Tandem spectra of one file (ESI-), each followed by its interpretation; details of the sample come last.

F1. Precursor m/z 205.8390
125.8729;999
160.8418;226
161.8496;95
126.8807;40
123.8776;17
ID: Reads as inorganic or metal-containing ion. Elutes at 1.6 min. CE 35.

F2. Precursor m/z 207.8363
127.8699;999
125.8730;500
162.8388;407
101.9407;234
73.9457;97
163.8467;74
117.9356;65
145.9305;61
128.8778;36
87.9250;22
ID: Reads as inorganic or metal-containing ion. Elutes at 1.6 min. CE 35.

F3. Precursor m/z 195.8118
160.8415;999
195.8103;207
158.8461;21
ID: Reads as inorganic or metal-containing ion. Elutes at 1.6 min. CE 35.

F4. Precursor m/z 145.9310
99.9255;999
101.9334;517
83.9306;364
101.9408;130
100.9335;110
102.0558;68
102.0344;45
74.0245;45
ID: Reads as inorganic or metal-containing ion. Elutes at 1.6 min. CE 35.

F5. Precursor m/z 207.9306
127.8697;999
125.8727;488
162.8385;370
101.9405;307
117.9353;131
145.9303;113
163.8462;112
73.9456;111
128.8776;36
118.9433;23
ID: Reads as inorganic or metal-containing ion. The spectrum may be mixed. Elutes at 1.6 min. CE 35.

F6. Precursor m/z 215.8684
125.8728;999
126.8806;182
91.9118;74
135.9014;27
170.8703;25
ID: Reads as inorganic or metal-containing ion. Elutes at 1.6 min. CE 35.

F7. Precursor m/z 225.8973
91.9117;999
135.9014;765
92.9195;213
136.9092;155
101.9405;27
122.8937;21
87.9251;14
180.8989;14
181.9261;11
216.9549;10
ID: Reads as inorganic or metal-containing ion. Elutes at 1.6 min. CE 35.

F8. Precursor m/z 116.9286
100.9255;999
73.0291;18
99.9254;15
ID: Reads as inorganic or metal-containing ion. Elutes at 1.6 min. CE 35.

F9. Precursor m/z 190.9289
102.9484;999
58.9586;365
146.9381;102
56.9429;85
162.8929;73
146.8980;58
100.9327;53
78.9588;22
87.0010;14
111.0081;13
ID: Reads as inorganic or metal-containing ion. Elutes at 1.6 min. CE 35.

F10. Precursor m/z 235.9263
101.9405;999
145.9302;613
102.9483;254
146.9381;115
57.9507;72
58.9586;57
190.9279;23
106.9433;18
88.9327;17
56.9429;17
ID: Reads as inorganic or metal-containing ion. Elutes at 1.6 min. CE 35.

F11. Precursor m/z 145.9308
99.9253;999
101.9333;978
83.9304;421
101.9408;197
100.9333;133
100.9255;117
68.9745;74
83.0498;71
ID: Reads as inorganic or metal-containing ion. Elutes at 1.6 min. CE 35.

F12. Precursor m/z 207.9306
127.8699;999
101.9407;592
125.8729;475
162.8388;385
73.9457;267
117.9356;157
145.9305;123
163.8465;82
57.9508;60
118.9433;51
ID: Reads as inorganic or metal-containing ion. Elutes at 1.6 min. CE 35.

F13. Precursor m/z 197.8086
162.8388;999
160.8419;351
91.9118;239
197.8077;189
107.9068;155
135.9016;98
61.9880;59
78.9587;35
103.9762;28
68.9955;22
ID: Reads as inorganic or metal-containing ion. Elutes at 1.6 min. CE 35.

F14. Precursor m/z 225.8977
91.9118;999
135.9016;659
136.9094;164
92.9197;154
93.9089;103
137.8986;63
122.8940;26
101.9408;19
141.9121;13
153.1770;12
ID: Reads as inorganic or metal-containing ion. Elutes at 1.7 min. CE 35.

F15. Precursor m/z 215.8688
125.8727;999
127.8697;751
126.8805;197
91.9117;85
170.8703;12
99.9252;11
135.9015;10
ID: Reads as inorganic or metal-containing ion. Elutes at 1.7 min. CE 35.

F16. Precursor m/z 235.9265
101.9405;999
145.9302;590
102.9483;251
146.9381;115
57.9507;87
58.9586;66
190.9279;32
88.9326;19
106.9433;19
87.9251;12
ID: Reads as inorganic or metal-containing ion. Elutes at 1.7 min. CE 35.

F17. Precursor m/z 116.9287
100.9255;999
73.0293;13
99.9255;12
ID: Reads as inorganic or metal-containing ion. Elutes at 1.7 min. CE 35.

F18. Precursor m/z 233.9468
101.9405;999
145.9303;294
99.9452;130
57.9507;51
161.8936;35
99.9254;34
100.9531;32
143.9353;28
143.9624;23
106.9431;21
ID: Reads as inorganic or metal-containing ion. Elutes at 1.7 min. CE 35.

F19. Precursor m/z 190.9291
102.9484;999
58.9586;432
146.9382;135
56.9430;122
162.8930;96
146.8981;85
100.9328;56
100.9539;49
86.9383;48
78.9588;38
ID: Reads as inorganic or metal-containing ion. Elutes at 1.7 min. CE 35.

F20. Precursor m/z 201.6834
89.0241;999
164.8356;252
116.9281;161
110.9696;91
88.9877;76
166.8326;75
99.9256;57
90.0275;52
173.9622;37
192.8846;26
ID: Reads as inorganic or metal-containing ion. The spectrum may be mixed. Elutes at 1.7 min. CE 35.

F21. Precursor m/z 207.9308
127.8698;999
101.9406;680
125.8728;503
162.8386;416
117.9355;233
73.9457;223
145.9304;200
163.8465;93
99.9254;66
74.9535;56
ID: Reads as inorganic or metal-containing ion. Elutes at 1.7 min. CE 35.

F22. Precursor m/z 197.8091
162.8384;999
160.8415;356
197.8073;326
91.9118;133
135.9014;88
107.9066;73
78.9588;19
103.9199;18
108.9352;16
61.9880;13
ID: Reads as inorganic or metal-containing ion. Elutes at 1.7 min. CE 35.

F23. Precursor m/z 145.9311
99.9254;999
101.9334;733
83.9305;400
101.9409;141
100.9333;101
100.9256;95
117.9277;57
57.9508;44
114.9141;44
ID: Reads as inorganic or metal-containing ion. Elutes at 1.7 min. CE 35.

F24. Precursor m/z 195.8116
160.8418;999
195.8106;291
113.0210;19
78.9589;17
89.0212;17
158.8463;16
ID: Reads as inorganic or metal-containing ion. Elutes at 1.7 min. CE 35.

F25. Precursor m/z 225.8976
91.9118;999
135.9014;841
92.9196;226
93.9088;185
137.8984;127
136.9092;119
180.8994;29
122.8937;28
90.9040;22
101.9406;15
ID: Reads as inorganic or metal-containing ion. Elutes at 1.7 min. CE 35.

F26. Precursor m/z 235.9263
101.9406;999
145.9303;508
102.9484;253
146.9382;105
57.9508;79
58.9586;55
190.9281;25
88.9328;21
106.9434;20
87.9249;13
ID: Reads as inorganic or metal-containing ion. Elutes at 1.7 min. CE 35.

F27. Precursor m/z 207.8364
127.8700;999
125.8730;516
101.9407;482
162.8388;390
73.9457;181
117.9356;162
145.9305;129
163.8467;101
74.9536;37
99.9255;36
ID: Reads as inorganic or metal-containing ion. The spectrum may be mixed. Elutes at 1.7 min. CE 35.

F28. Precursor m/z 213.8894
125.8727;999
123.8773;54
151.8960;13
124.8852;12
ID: Reads as inorganic or metal-containing ion. A better scan would help confirm this. Elutes at 1.7 min. CE 35.

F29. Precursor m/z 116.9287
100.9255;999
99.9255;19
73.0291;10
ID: Reads as inorganic or metal-containing ion. Elutes at 1.7 min. CE 35.

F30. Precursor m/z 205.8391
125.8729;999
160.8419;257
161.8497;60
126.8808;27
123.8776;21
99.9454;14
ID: Reads as inorganic or metal-containing ion. Elutes at 1.7 min. CE 35.

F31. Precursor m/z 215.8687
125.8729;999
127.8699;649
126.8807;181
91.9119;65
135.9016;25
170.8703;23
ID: Reads as inorganic or metal-containing ion. Elutes at 1.7 min. CE 35.

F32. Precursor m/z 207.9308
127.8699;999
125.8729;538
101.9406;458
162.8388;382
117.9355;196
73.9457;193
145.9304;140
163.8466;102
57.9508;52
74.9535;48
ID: Reads as inorganic or metal-containing ion. Elutes at 1.7 min. CE 35.

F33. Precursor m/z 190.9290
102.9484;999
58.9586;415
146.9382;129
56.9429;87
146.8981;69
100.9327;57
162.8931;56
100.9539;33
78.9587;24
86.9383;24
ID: Reads as inorganic or metal-containing ion. Elutes at 1.7 min. CE 35.

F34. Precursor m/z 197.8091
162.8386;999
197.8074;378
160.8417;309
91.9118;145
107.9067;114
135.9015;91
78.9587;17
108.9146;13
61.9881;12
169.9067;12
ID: Reads as inorganic or metal-containing ion. Elutes at 1.8 min. CE 35.

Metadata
Source: Homo sapiens
Instrument: Thermo Orbitrap Fusion Lumos Tribrid
Clinical group: leukemia
Method: reversed-phase negative mode
Material: pre-infusion CD19 CAR-T cells
This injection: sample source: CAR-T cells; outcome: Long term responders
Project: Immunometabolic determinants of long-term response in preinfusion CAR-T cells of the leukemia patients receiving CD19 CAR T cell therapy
